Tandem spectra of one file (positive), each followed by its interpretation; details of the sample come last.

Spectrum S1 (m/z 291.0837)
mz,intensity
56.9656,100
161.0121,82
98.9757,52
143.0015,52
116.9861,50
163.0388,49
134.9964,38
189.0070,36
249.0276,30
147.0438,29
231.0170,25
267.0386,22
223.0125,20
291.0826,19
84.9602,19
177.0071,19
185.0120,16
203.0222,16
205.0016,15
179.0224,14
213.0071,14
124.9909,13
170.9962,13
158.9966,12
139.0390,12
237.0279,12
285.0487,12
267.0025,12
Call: Probably not a sample metabolite as such: calcium adduct ion, CaC7H20N2O6Na+. (p = 0.65). Collision energy 27.5.

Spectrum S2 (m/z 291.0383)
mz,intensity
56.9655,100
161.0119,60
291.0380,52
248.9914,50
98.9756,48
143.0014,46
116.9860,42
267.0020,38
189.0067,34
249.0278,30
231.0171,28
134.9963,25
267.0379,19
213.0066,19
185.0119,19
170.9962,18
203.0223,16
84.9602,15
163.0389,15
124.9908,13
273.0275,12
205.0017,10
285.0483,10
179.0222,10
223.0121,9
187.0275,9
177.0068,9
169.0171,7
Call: Probably not a sample metabolite as such: calcium adduct ion, CaC9H15O8+. (p = 0.93). Collision energy 27.5.

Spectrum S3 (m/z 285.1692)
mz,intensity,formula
243.1016,100,
85.0290,91,C4H5O2+
193.1223,86,C12H17O2+ (C3H8O3 lost)
81.0341,79,C5H5O+
211.1325,70,C12H19O3+ (C3H6O2 lost)
105.0702,52,C8H9+
285.1715,52,C15H25O5+ (precursor)
179.0702,52,
67.0550,48,C5H7+
57.0343,46,C3H5O+
81.0704,46,C6H9+
91.0547,45,C7H7+
95.0496,44,C6H7O+
79.0548,43,C6H7+
119.0857,35,C9H11+
83.0861,34,C6H11+
93.0703,32,C7H9+
165.0548,28,
147.1168,27,C11H15+
175.1117,27,C12H15O+
55.0550,25,C4H7+
95.0859,23,C7H11+
121.1014,23,C9H13+
157.1011,23,C12H13+
133.1010,23,C10H13+
107.0858,21,C8H11+
131.0855,20,C10H11+
83.0497,19,C5H7O+
Call: Ion C15H25O5+, likely [M+H]+ of C15H24O5; structure open. (p = 0.71). Collision energy 27.5.
Possible structures for C15H24O5 [M+H]+ (probability): O=C(CCCCCCCc1ccco1)OCC(O)CO (in silico) 11% | CCC=CCC1C(=O)CCC1CC(=O)OCC(O)CO 10% | other 79%

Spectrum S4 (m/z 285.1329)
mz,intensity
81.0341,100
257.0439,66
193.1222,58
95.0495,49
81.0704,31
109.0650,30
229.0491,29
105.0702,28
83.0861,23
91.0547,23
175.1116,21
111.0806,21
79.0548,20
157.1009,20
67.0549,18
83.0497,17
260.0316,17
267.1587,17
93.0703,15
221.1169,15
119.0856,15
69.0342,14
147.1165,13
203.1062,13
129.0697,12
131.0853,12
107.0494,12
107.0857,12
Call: Losses from the precursor: CH2O2 + H2O to 221.1169, C6H12O6 to 105.0702. Low-mass fragments fit 147.1165 C11H15+, 131.0853 C10H11+, 119.0856 C9H11+, 111.0806 C7H11O+, 109.0650 C7H9O+, 107.0857 C8H11+, 107.0494 C7H7O+, 105.0702 C8H9+, 95.0495 C6H7O+, 93.0703 C7H9+, 91.0547 C7H7+, 83.0861 C6H11+, 83.0497 C5H7O+, 81.0704 C6H9+, 81.0341 C5H5O+, 79.0548 C6H7+, 69.0342 C4H5O+, 67.0549 C5H7+. Commonly read as 91.0547 (benzyl or tropylium), though other structures fit. Collision energy 27.5.

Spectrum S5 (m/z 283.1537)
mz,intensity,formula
283.1551,100,C15H23O5+ (precursor)
163.1118,71,C11H15O+
93.0704,57,C7H9+
55.0550,50,C4H7+
57.0343,47,C3H5O+
79.0548,43,C6H7+
81.0704,40,C6H9+
67.0549,33,C5H7+
83.0497,33,C5H7O+
145.1010,31,C11H13+
135.1168,30,C10H15+
83.0134,30,C4H3O2+
83.0861,28,C6H11+
107.0858,28,C8H11+
81.0340,27,C5H5O+
91.0547,26,C7H7+
55.0187,26,C3H3O+
209.1168,23,C12H17O3+ (C3H6O2 lost)
105.0702,21,C8H9+
107.0494,20,C7H7O+
123.0806,20,C8H11O+
119.0856,19,C9H11+
109.0650,17,C7H9O+
121.1012,16,C9H13+
117.0701,15,C9H9+
95.0861,15,C7H11+
95.0496,14,C6H7O+
71.0499,11,C4H7O+
Call: Ion C15H23O5+, likely [M+H]+ of C15H22O5; structure open. (p = 0.79). Collision energy 27.5.

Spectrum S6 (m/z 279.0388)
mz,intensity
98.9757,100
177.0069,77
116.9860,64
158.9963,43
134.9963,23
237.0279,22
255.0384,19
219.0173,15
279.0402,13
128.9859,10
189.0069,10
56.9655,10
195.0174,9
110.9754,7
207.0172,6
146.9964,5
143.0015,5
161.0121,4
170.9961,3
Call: Probably not a sample metabolite as such: calcium adduct ion, CaC8H15O8+. (p = 0.93). Collision energy 27.5.

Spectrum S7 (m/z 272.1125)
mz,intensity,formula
132.0444,100,C8H6NO+
272.1125,99,C12H18NO6+ (precursor)
150.0549,61,C8H8NO2+
218.0811,42,C12H12NO3+ (3 H2O lost)
120.0445,33,C7H6NO+
254.1019,20,C12H16NO5+ (H2O lost)
172.0756,19,C11H10NO+
69.0342,15,C4H5O+
99.0444,12,C5H7O2+
122.0602,12,C7H8NO+
118.0653,12,C8H8N+
146.0598,11,C9H8NO+
200.0704,11,C12H10NO2+ (H8O4 lost)
134.0600,11,C8H8NO+
73.0291,11,C3H5O2+
81.0341,10,C5H5O+
236.0917,10,C12H14NO4+ (2 H2O lost)
138.0549,9,C7H8NO2+
117.0548,9,C5H9O3+
57.0343,8,C3H5O+
61.0291,5,C2H5O2+
85.0288,5,C4H5O2+
71.0498,5,C4H7O+
144.0806,4,C10H10N+
94.0655,4,
190.0856,3,
267.0378,3,
97.0284,3,
Call: Likely O=C(O)c1ccccc1NCC(O)C(O)C(O)CO (C12H17NO6, [M+H]+). Class: Benzene and substituted derivatives. (p = 0.72). Collision energy 27.5.
Possible structures for C12H17NO6 [M+H]+ (probability): O=C(O)c1ccccc1NCC(O)C(O)C(O)CO 72% | other 28%

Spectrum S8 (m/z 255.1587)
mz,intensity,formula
135.1168,100,C10H15+
255.1584,73,C14H23O4+ (precursor)
93.0703,68,C7H9+
67.0549,67,C5H7+
79.0548,62,C6H7+
57.0343,50,C3H5O+
107.0858,48,C8H11+
81.0704,33,C6H9+
55.0550,25,C4H7+
91.0547,24,C7H7+
181.1221,24,C11H17O2+ (C3H6O2 lost)
69.0706,22,C5H9+
97.1015,22,C7H13+
97.0651,22,C6H9O+
98.9846,20,
83.0497,19,C5H7O+
145.1013,15,C11H13+
163.1115,13,C11H15O+ (C3H8O3 lost)
95.0859,13,C7H11+
109.1012,11,C8H13+
121.1012,9,C9H13+
119.0855,9,C9H11+
81.0340,9,C5H5O+
95.0494,9,C6H7O+
83.0860,8,C6H11+
71.0498,7,C4H7O+
105.0700,7,C8H9+
117.0698,7,C9H9+
Call: Ion C14H23O4+, likely [M+H]+ of C14H22O4; structure open. (p = 0.72). Collision energy 27.5.

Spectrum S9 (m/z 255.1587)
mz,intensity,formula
135.1168,100,C10H15+
93.0703,73,C7H9+
67.0550,66,C5H7+
255.1584,64,C14H23O4+ (precursor)
79.0548,58,C6H7+
107.0858,50,C8H11+
57.0343,45,C3H5O+
81.0705,39,C6H9+
91.0547,27,C7H7+
181.1221,25,C11H17O2+ (C3H6O2 lost)
69.0706,23,C5H9+
55.0550,21,C4H7+
97.0652,21,C6H9O+
145.1011,18,C11H13+
95.0860,18,C7H11+
83.0497,16,C5H7O+
163.1118,14,C11H15O+ (C3H8O3 lost)
97.1016,14,C7H13+
109.1014,12,C8H13+
121.1013,12,C9H13+
119.0859,10,C9H11+
98.9847,10,
133.1012,9,C10H13+
71.0498,9,C4H7O+
105.0702,9,C8H9+
95.0497,8,C6H7O+
81.0341,8,C5H5O+
117.0700,8,C9H9+
Call: Ion C14H23O4+, likely [M+H]+ of C14H22O4; structure open. (p = 0.72). Collision energy 27.5.

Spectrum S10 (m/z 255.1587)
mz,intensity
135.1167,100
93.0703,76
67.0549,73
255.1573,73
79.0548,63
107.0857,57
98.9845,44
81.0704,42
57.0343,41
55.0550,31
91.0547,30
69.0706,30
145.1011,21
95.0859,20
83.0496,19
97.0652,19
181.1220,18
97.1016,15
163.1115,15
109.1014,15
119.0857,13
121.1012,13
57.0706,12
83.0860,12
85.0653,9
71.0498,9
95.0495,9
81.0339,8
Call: Ranked ion formulas (unconfirmed): C14H23O4+, score 0.75. If C14H23O4+: fragment formulas: 181.1220 C11H17O2+, 163.1115 C11H15O+, 145.1011 C11H13+, 135.1167 C10H15+, 121.1012 C9H13+, 119.0857 C9H11+, 109.1014 C8H13+, 107.0857 C8H11+, 97.1016 C7H13+, 97.0652 C6H9O+, 95.0859 C7H11+, 95.0495 C6H7O+, 93.0703 C7H9+, 91.0547 C7H7+, 85.0653 C5H9O+, 83.0860 C6H11+, 83.0496 C5H7O+, 81.0704 C6H9+, 81.0339 C5H5O+, 79.0548 C6H7+, 71.0498 C4H7O+, 69.0706 C5H9+, 67.0549 C5H7+, 57.0706 C4H9+, 57.0343 C3H5O+, 55.0550 C4H7+. Losses from the precursor: C6H10O4 to 109.1014. Collision energy 27.5.

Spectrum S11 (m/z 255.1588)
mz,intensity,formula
135.1168,100,C10H15+
255.1584,90,C14H23O4+ (precursor)
93.0704,86,C7H9+
67.0550,73,C5H7+
79.0549,73,C6H7+
107.0858,54,C8H11+
57.0343,49,C3H5O+
81.0705,36,C6H9+
91.0548,32,C7H7+
55.0550,30,C4H7+
69.0706,29,C5H9+
97.0651,26,C6H9O+
98.9845,24,
145.1013,23,C11H13+
83.0497,19,C5H7O+
97.1017,19,C7H13+
181.1221,19,C11H17O2+ (C3H6O2 lost)
95.0860,16,C7H11+
121.1014,15,C9H13+
163.1114,14,C11H15O+ (C3H8O3 lost)
109.1015,12,C8H13+
119.0856,11,C9H11+
105.0701,10,C8H9+
81.0338,9,C5H5O+
95.0499,9,C6H7O+
71.0497,9,C4H7O+
83.0863,8,C6H11+
85.0652,8,C5H9O+
Call: Ion C14H23O4+, likely [M+H]+ of C14H22O4; structure open. (p = 0.72). Collision energy 27.5.

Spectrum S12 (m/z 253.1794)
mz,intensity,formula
99.0444,100,C5H7O2+
98.9845,34,
71.0498,25,C4H7O+
119.0856,17,C9H11+
95.0495,15,C6H7O+
159.1167,14,C12H15+ (C3H10O3 lost)
235.1696,9,C15H23O2+ (H2O lost)
217.1582,8,C15H21O+ (2 H2O lost)
253.1806,8,C15H25O3+ (precursor)
81.0704,8,C6H9+
121.1010,8,C9H13+
95.0860,7,C7H11+
93.0703,5,C7H9+
177.1273,5,C12H17O+ (C3H8O2 lost)
107.0857,4,C8H11+
175.1478,4,C13H19+ (C2H6O3 lost)
91.0547,4,C7H7+
105.0701,4,
109.1014,4,
Call: Ion C15H25O3+, likely [M+H]+ of C15H24O3; structure open. (p = 0.84). Collision energy 27.5.
Possible structures for C15H24O3 [M+H]+ (probability): CC(=O)CCC(=O)C=CC(CCC(C)=O)C(C)C (in silico) 11% | 7-methylidene-10-oxo-4-propan-2-ylundec-5-enoic acid, C=C(C=CC(CCC(=O)O)C(C)C)CCC(C)=O 7% | other 82%

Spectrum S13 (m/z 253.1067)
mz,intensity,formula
253.1064,100,C13H17O5+ (precursor)
235.0961,90,C13H15O4+ (H2O lost)
57.0706,70,C4H9+
83.0497,47,C5H7O+
217.0856,47,C13H13O3+ (2 H2O lost)
123.0805,38,C8H11O+
193.0857,32,C11H13O3+ (C2H4O2 lost)
165.0909,28,C10H13O2+ (C3H4O3 lost)
99.0444,26,C5H7O2+
98.9845,24,
169.0493,23,C8H9O4+ (C5H8O lost)
189.0908,22,C12H13O2+ (CH2O2 + H2O lost)
175.0752,20,C11H11O2+ (C2H6O3 lost)
135.0439,19,C8H7O2+
109.0650,17,C7H9O+
81.0704,16,C6H9+
147.0802,15,C10H11O+
55.0550,13,C4H7+
127.0753,12,C7H11O2+
119.0856,12,C9H11+
85.0652,11,C5H9O+
207.1013,11,C12H15O3+ (CH2O2 lost)
151.0388,11,C8H7O3+
109.0286,10,C6H5O2+
211.0961,10,C11H15O4+ (C2H2O lost)
91.0546,10,C7H7+
123.0441,10,C7H7O2+
163.0751,9,C10H11O2+ (C3H6O3 lost)
Call: Ion C13H17O5+, likely [M+H]+ of C13H16O5; structure open. (p = 0.84). Collision energy 27.5.

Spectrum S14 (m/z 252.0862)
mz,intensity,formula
120.0808,100,C8H10N+ phenylalanine immonium
206.0809,71,C11H12NO3+ (CH2O2 lost)
146.0599,18,C9H8NO+
188.0704,17,C11H10NO2+ (CH2O2 + H2O lost)
98.9845,15,
118.0652,9,C8H8N+
136.0616,7,C4H10NO4+
103.0545,6,C8H7+
Call: Likely n-carboxyacetyl-d-phenylalanine, O=C(O)CC(=O)NC(Cc1ccccc1)C(=O)O (C12H13NO5, [M+H]+). Class: Carboxylic acids and derivatives. (p = 0.74). Collision energy 27.5.
Possible structures for C12H13NO5 [M+H]+ (probability): n-carboxyacetyl-d-phenylalanine, O=C(O)CC(=O)NC(Cc1ccccc1)C(=O)O 74% | other 26%

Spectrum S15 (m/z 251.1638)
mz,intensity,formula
167.1066,100,C10H15O2+ (C5H8O lost)
98.9845,83,
121.1012,37,C9H13+
93.0703,24,C7H9+
251.1637,16,C15H23O3+ (precursor)
149.0959,15,C10H13O+
111.0442,12,C6H7O2+
83.0498,11,C5H7O+
69.0706,10,C5H9+
81.0705,10,C6H9+
95.0859,8,C7H11+
105.0701,8,C8H9+
91.0546,7,C7H7+
107.0857,7,C8H11+
79.0548,7,C6H7+
55.0550,6,C4H7+
67.0550,6,C5H7+
174.9919,5,
145.1008,4,C11H13+
123.0804,4,
95.0493,4,
233.1535,4,
109.1012,4,
119.0859,3,
121.0651,3,
109.0651,3,
111.1168,3,
116.9950,3,
Call: Ion C15H23O3+, likely [M+H]+ of C15H22O3; structure open. (p = 0.80). Collision energy 27.5.

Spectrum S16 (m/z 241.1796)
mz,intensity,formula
57.0707,100,C4H9+
241.1795,52,C14H25O3+ (precursor)
223.1690,39,C14H23O2+ (H2O lost)
127.0754,29,C7H11O2+
85.0653,19,C5H9O+
139.1116,17,C9H15O+
113.0963,17,C7H13O+
141.0909,14,C8H13O2+
123.0806,13,C8H11O+
81.0705,6,C6H9+
71.0499,5,C4H7O+
95.0859,3,
Call: Ion C14H25O3+, likely [M+H]+ of C14H24O3; structure open. (p = 0.85). Collision energy 27.5.

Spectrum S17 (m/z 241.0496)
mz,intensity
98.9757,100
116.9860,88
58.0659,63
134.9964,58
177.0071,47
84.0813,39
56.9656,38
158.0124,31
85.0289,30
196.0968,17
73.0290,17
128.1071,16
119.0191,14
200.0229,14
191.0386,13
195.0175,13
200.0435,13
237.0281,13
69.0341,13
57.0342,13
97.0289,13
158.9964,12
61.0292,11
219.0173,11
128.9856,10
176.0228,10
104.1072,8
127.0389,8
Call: Probably not a sample metabolite as such: calcium adduct ion, CaC8H13N2O4+. (p = 0.53). Collision energy 27.5.

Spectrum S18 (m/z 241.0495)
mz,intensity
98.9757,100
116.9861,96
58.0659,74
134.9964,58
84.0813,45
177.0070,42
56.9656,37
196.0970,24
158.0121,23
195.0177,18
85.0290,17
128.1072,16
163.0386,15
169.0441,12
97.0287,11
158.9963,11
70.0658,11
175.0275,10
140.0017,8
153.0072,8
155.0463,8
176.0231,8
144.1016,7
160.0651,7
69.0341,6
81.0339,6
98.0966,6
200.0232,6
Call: Probably not a sample metabolite as such: calcium adduct ion, CaC8H13N2O4+. (p = 0.53). Collision energy 27.5.

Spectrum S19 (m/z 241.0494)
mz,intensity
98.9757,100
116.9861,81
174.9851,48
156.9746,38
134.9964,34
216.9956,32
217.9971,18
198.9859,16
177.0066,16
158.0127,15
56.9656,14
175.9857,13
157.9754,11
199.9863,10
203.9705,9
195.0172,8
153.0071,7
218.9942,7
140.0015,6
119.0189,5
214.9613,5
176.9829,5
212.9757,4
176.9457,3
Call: Probably not a sample metabolite as such: calcium adduct ion, CaC8H13N2O4+. (p = 0.58). Collision energy 27.5.

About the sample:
Source given for the study: Hypericum longistylum
MS platform: Q Exactive
Dataset: Reference metabolome of Hypericum longistylum, several tissues, redundant spectra removed
